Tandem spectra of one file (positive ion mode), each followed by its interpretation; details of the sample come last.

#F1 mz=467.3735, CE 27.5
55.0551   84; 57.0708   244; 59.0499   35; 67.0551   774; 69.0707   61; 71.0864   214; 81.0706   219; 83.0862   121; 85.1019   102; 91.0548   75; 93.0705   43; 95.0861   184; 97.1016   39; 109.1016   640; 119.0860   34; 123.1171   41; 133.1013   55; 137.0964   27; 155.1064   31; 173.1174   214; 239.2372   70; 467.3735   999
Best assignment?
Tentative composition C28H51O5+.
Assigned peaks: 55.0551: C4H7+; 57.0708: C4H9+; 59.0499: C3H7O+; 67.0551: C5H7+; 69.0707: C5H9+; 71.0864: C5H11+; 81.0706: C6H9+; 83.0862: C6H11+; 85.1019: C6H13+; 91.0548: C7H7+; 93.0705: C7H9+; 95.0861: C7H11+; 97.1016: C7H13+; 109.1016: C8H13+; 119.0860: C9H11+; 123.1171: C9H15+; 133.1013: C10H13+; 155.1064: C9H15O2+; 173.1174: C9H17O3+; 239.2372: C16H31O+; 467.3735: precursor

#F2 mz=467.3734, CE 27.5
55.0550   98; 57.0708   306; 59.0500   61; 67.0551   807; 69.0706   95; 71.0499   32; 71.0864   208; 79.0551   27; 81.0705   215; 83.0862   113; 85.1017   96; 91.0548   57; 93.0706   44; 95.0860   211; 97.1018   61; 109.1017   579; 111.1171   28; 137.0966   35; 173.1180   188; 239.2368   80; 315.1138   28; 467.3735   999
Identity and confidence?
Tentative composition C28H51O5+.
Assigned peaks: 55.0550: C4H7+; 57.0708: C4H9+; 59.0500: C3H7O+; 67.0551: C5H7+; 69.0706: C5H9+; 71.0864: C5H11+; 81.0705: C6H9+; 83.0862: C6H11+; 85.1017: C6H13+; 91.0548: C7H7+; 93.0706: C7H9+; 95.0860: C7H11+; 97.1018: C7H13+; 109.1017: C8H13+; 137.0966: C9H13O+; 173.1180: C9H17O3+; 239.2368: C16H31O+; 467.3735: precursor

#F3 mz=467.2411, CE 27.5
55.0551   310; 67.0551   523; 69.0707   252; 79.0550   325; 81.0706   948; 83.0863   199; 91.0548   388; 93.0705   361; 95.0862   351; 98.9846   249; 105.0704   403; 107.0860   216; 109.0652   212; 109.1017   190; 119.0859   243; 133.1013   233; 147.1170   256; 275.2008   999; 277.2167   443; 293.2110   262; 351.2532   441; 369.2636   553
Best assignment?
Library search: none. Tentative formulas, best first: C21H40O9P+ (score 0.65, explains 80%); C23H40KO7+ (score 0.16, explains 85%). Top candidate: [M+H]+ of C21H39O9P. If C21H40O9P+: peaks explained: 369.2636 C21H37O5+, 293.2110 C18H29O3+, 277.2167 C18H29O2+, 275.2008 C18H27O2+, 147.1170 C11H15+, 133.1013 C10H13+, 119.0859 C9H11+, 109.1017 C8H13+, 109.0652 C7H9O+, 107.0860 C8H11+, 105.0704 C8H9+, 98.9846 H4O4P+, 95.0862 C7H11+, 93.0705 C7H9+, 91.0548 C7H7+, 83.0863 C6H11+, 81.0706 C6H9+, 79.0550 C6H7+, 69.0707 C5H9+, 67.0551 C5H7+, 55.0551 C4H7+. Mass differences fit H3PO4 to 369.2636.

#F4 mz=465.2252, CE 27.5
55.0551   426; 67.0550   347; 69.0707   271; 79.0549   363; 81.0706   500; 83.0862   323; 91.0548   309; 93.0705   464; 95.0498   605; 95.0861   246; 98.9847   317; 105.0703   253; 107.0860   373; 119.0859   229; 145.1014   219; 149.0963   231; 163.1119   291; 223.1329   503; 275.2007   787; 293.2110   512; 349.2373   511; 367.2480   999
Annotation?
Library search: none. Formula: undetermined. Mass differences fit H3PO4 to 367.2480. Low-mass fragments fit 163.1119 C11H15O+, 149.0963 C10H13O+, 145.1014 C11H13+, 119.0859 C9H11+, 107.0860 C8H11+, 105.0703 C8H9+, 95.0861 C7H11+, 95.0498 C6H7O+, 93.0705 C7H9+, 91.0548 C7H7+, 83.0862 C6H11+, 81.0706 C6H9+, 79.0549 C6H7+. Possible markers: 91.0548 (benzyl or tropylium).

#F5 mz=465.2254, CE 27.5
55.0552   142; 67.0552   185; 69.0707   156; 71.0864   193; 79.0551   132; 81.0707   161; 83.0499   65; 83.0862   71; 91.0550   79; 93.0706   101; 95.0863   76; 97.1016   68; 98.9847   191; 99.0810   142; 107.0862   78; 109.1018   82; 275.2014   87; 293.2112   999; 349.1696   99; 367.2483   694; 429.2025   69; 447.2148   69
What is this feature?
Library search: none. Tentative formulas, best first: C21H38O9P+ (score 0.86, explains 62%). Top candidate: [M+H]+ of C21H37O9P. If C21H38O9P+: fragments: 447.2148 C21H36O8P+, 367.2483 C21H35O5+, 293.2112 C18H29O3+, 275.2014 C18H27O2+, 109.1018 C8H13+, 107.0862 C8H11+, 99.0810 C6H11O+, 98.9847 H4O4P+, 97.1016 C7H13+, 95.0863 C7H11+, 93.0706 C7H9+, 91.0550 C7H7+, 83.0862 C6H11+, 83.0499 C5H7O+, 81.0707 C6H9+, 79.0551 C6H7+, 71.0864 C5H11+, 69.0707 C5H9+, 67.0552 C5H7+, 55.0552 C4H7+. Mass differences fit H3PO4 to 367.2483.

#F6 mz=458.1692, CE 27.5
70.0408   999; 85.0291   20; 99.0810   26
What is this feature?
Tentative composition C20H29ClN3O7+.
Possible structures for C20H28ClN3O7 [M+H]+ (probability): CC(C)(C)C(OC1OC(CO)C(O)C(O)C1O)C(Oc1ccc(Cl)cc1)n1cncn1, p=0.38; none of these, p=0.62

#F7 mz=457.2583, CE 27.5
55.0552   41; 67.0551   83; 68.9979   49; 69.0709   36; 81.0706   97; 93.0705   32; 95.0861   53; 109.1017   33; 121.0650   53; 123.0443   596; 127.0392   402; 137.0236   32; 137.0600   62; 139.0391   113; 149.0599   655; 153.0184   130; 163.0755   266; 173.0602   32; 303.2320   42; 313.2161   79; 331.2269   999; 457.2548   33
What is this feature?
Ion C27H37O6+, likely [M+H]+ of C27H36O6; structure open.
Assigned peaks: 55.0552: C4H7+; 67.0551: C5H7+; 68.9979: C3HO2+; 81.0706: C6H9+; 95.0861: C7H11+; 121.0650: C8H9O+; 123.0443: C7H7O2+; 127.0392: C6H7O3+; 137.0600: C8H9O2+; 139.0391: C7H7O3+; 149.0599: C9H9O2+; 153.0184: C7H5O4+; 163.0755: C10H11O2+; 303.2320: C20H31O2+; 313.2161: C21H29O2+; 331.2269: C21H31O3+; 457.2548: precursor

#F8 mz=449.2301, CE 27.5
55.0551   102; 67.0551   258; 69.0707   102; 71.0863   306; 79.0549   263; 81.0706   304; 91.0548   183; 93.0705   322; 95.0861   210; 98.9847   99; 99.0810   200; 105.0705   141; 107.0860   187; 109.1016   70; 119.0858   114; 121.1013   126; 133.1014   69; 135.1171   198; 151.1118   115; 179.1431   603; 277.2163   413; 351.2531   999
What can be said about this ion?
A weak lead: LPA 18:3;O, C21H37O8P, [M+H]+.
Assigned peaks: 55.0551: C4H7+; 67.0551: C5H7+; 69.0707: C5H9+; 71.0863: C5H11+; 79.0549: C6H7+; 81.0706: C6H9+; 91.0548: C7H7+; 93.0705: C7H9+; 95.0861: C7H11+; 98.9847: H4O4P+; 99.0810: C6H11O+; 105.0705: C8H9+; 107.0860: C8H11+; 109.1016: C8H13+; 119.0858: C9H11+; 121.1013: C9H13+; 133.1014: C10H13+; 135.1171: C10H15+; 151.1118: C10H15O+; 179.1431: C12H19O+; 277.2163: C18H29O2+; 351.2531: C21H35O4+ loss of H3PO4

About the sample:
Species named by the depositors: Macadamia ternifolia
Acquired on: Q Exactive
Title: Reference metabolome of Macadamia ternifolia, several tissues, redundant spectra removed
